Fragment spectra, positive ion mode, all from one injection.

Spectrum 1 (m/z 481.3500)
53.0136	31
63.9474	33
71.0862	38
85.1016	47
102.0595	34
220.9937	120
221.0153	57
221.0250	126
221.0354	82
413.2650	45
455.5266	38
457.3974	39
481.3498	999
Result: Low-mass fragments fit 85.1016 C6H13+, 53.0136 C2HN2+. No formula scored well. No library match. Retention time: 725 s.

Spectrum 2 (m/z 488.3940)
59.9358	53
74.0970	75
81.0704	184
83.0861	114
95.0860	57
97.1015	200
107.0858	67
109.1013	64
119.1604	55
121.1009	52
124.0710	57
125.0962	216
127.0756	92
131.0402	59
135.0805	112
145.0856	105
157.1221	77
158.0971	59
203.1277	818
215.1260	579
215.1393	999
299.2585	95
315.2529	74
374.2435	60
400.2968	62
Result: Likely formula C27H50O6 ([M+NH4]+, ion C27H54NO6+). Class: Fatty Acyls. A better scan would help confirm this. Retention time: 729 s.
Peak assignments: 81.0704 C6H9+; 83.0861 C6H11+; 95.0860 C7H11+; 97.1015 C7H13+; 107.0858 C8H11+; 109.1013 C8H13+; 121.1009 C9H13+; 125.0962 C8H13O+; 127.0756 C7H11O2+; 135.0805 C9H11O+; 145.0856 C7H13O3+; 157.1221 C9H17O2+; 158.0971 C11H12N+; 203.1277 C10H19O4+; 299.2585 C18H35O3+; 315.2529 C18H35O4+

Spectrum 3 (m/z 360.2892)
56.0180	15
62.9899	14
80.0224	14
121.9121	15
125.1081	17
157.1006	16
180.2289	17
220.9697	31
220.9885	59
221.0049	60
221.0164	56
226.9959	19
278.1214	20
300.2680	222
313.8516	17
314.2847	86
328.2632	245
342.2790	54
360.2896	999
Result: Composition C23H38NO2+; not identified further. Retention time: 733 s.

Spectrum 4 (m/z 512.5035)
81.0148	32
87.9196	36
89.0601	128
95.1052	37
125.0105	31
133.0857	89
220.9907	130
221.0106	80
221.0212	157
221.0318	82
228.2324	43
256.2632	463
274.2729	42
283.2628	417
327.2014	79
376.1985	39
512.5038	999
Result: Best ion formula, uncertain: C32H66NO3+. Retention time: 737 s.
Peak assignments: 228.2324 C14H30NO+; 256.2632 C16H34NO+; 283.2628 C18H35O2+; 512.5038 C32H66NO3+ (precursor)

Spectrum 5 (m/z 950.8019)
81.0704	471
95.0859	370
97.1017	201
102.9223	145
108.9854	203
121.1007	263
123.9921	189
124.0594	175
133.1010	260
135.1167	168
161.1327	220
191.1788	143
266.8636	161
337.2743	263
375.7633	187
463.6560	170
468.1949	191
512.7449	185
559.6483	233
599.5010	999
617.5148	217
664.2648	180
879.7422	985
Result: Best ion formula, uncertain: C57H108NO9+. This ion alone may not settle the call. Retention time: 843 s.

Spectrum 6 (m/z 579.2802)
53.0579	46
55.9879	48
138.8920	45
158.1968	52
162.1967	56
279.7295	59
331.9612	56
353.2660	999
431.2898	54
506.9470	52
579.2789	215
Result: Tentatively the lipid SQMG 16:0 (C25H48O11S, [M+Na]+). A better scan would help confirm this. Retention time: 858 s.
Peak assignments: 353.2660 C19H38NaO4+; 579.2789 C25H48NaO11S+ (precursor)

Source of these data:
Source given for the study: environmental samples
Sample: material: algae extract 15% in marine DOM; extract: PPL solid-phase extraction; method: laboratory 8
Data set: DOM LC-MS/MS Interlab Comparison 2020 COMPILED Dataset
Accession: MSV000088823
